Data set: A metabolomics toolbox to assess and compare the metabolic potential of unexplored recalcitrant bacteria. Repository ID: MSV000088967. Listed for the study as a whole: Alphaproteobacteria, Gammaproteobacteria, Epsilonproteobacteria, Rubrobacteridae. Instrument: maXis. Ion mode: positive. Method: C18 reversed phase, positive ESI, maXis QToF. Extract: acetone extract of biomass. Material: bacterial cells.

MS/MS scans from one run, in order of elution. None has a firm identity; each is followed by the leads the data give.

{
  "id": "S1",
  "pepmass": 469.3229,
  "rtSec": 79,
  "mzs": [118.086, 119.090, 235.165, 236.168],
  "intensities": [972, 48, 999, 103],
  "ann": ["C5H12NO2+", "", "C10H23N2O4+", ""]
}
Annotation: Ion formula probably C20H45N4O8+.

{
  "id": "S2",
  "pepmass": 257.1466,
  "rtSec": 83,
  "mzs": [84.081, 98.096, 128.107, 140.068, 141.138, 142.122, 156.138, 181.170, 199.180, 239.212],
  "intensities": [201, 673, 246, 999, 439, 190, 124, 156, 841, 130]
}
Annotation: Low-mass fragments fit 141.138 C8H17N2+, 98.096 C6H12N+, 84.081 C5H10N+. Commonly read as 84.081 (lysine or pipecolate immonium), though other structures fit. No formula scored well. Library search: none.

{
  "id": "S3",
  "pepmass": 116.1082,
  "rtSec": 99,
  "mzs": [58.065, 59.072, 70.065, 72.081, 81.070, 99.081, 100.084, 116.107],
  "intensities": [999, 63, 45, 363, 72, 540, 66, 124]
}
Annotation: Mass differences fit NH3 to 99.081. Low-mass fragments fit 72.081 C4H10N+, 58.065 C3H8N+. No formula scored well. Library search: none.

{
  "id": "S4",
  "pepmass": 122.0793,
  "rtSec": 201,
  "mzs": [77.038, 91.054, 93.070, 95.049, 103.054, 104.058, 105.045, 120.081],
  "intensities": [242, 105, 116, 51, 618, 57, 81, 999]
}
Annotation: No formula scored well. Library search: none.

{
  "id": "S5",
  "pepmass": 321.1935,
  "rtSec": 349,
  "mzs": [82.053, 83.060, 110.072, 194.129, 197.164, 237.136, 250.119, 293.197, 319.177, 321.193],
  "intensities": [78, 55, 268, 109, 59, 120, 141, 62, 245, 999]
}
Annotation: Mass differences fit CO to 293.197. Low-mass fragments fit 83.060 C4H7N2+. Formula candidates: C16H25N4O3+, score 0.17. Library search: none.

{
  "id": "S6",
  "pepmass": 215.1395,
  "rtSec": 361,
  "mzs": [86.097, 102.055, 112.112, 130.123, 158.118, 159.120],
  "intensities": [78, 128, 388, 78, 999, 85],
  "ann": ["C5H12N+", "C4H8NO2+", "C7H14N+", "C7H16NO+ (C3H3NO2 lost)", "C8H16NO2+ (C2H3NO lost)", ""]
}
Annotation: Ion formula probably C10H19N2O3+. The call may need more than this one scan.

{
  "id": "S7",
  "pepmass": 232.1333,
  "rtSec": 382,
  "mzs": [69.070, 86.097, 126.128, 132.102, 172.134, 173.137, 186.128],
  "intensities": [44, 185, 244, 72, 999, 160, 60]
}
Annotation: Ion formula probably C14H18NO2+.

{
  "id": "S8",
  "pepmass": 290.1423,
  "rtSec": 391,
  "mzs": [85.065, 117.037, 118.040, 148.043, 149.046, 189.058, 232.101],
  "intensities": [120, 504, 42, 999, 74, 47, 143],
  "ann": ["C5H9O+", "C5H9OS+", "", "C5H10NO2S+", "", "C8H13O3S+", "C10H18NO3S+ (C3H6O lost)"]
}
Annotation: Ion formula probably C13H24NO4S+.

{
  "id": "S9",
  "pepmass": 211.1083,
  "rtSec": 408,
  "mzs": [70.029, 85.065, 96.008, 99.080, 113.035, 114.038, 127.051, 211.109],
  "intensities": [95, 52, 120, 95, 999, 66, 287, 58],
  "ann": ["C3H4NO+", "C5H9O+", "C4H2NO2+", "C6H11O+", "C4H5N2O2+ (C6H10O lost)", "", "C5H7N2O2+ (C5H8O lost)", "C10H15N2O3+ precursor"]
}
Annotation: Likely formula C10H14N2O3 ([M+H]+, ion C10H15N2O3+). Likely class: Diazines.

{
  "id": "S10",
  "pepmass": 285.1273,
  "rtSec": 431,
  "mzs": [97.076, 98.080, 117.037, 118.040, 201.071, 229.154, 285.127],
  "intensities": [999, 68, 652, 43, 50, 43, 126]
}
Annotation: Formula candidates: C13H21N2O3S+, score 0.69. If right, neutral C13H20N2O3S, [M+H]+. Assuming C13H21N2O3S+: fragments: 201.071 C8H13N2O2S+, 117.037 C5H9OS+, 97.076 C5H9N2+. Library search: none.

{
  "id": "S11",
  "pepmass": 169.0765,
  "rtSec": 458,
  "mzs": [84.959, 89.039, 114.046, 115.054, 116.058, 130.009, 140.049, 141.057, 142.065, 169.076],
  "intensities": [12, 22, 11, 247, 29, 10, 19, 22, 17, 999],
  "ann": ["", "C7H5+ (C4H4N2 lost)", "", "C9H7+ (C2H2N2 lost)", "", "", "C10H6N+ (CH3N lost)", "", "C10H8N+ (HCN lost)", "C11H9N2+ precursor"]
}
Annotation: Tentatively Norharman, c1ccc2c(c1)[nH]c1cnccc12 (C11H8N2, [M+H]+). Likely class: Indoles and derivatives.
Ranked candidates for C11H8N2 [M+H]+: Norharman, c1ccc2c(c1)[nH]c1cnccc12: 0.59; 5-Carboline, c1ccc2c(c1)[nH]c1ccncc12: 0.05; not listed: 0.36

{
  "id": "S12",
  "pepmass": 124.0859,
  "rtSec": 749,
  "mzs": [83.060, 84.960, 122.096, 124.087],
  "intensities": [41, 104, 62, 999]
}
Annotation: Ion formula probably C6H10N3+.

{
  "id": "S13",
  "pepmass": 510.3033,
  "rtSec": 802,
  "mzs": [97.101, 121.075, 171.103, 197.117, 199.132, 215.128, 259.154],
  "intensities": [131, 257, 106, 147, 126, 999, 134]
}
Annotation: Low-mass fragments fit 121.075 C7H9N2+, 97.101 C7H13+. No formula scored well. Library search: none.

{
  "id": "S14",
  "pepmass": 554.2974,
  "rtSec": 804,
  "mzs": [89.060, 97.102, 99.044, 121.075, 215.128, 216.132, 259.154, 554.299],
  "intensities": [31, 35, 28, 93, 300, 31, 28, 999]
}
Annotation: Low-mass fragments fit 97.102 C7H13+, 89.060 C4H9O2+. No formula scored well. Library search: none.

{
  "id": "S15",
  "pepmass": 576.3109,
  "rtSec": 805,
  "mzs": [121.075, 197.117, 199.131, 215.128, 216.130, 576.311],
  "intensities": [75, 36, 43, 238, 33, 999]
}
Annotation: Low-mass fragments fit 121.075 C7H9N2+. Formula candidates: C31H39FN7O3+, score 0.85. If right, neutral C31H38FN7O3, [M+H]+. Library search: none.

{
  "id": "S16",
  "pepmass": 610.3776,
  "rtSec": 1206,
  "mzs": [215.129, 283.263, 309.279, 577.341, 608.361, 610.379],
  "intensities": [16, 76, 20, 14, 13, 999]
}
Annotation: Formula candidates: C36H52NO7+, score 0.10; C33H56NO7S+, score 0.09. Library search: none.

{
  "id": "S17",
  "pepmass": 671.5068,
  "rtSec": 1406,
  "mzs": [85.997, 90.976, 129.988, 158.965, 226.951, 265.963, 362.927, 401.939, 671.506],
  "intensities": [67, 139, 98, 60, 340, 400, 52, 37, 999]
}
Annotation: Reads as inorganic or metal-containing ion.

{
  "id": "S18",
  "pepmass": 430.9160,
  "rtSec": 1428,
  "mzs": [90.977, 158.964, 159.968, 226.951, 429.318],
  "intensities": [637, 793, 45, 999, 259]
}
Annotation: Reads as inorganic or metal-containing ion.

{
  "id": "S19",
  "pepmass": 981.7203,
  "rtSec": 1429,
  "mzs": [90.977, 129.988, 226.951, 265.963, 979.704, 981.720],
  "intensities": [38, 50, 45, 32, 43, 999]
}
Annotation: Reads as siloxane background ion. A better scan would help confirm this.

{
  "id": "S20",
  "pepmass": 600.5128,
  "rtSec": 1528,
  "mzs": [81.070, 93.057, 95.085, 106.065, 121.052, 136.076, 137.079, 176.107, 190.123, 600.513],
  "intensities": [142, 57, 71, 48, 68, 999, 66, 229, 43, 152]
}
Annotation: Low-mass fragments fit 95.085 C7H11+, 81.070 C6H9+. Formula candidates: C42H66NO+, score 0.15. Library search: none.

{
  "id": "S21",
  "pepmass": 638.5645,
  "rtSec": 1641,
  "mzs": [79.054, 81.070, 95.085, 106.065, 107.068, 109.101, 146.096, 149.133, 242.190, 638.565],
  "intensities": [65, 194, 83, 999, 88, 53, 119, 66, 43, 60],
  "ann": ["C6H7+", "C6H9+", "C7H11+", "C7H8N+", "", "C8H13+", "C10H12N+", "C11H17+", "C17H24N+", "C46H72N+ precursor"]
}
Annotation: Ion formula probably C46H72N+.
Ranked candidates for C46H71N [M+H]+: CC(C)=CCCC(C)=CCCC(C)=CCCC(C)=CCCC(C)=CCCC(C)=CCCC(C)=CCCC(C)=CCc1ccccc1N (in silico): 0.12; not listed: 0.88

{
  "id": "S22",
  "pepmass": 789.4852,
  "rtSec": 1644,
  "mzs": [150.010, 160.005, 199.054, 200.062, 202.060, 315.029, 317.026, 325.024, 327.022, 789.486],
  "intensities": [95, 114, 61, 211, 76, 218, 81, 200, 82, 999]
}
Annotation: No formula scored well. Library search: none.

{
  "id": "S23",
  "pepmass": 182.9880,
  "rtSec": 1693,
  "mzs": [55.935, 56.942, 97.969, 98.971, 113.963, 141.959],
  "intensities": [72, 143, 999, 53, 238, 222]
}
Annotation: Reads as inorganic or metal-containing ion.

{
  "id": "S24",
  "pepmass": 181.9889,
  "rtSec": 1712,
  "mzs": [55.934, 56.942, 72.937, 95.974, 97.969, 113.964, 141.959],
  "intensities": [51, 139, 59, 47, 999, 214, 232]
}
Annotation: Reads as inorganic or metal-containing ion.
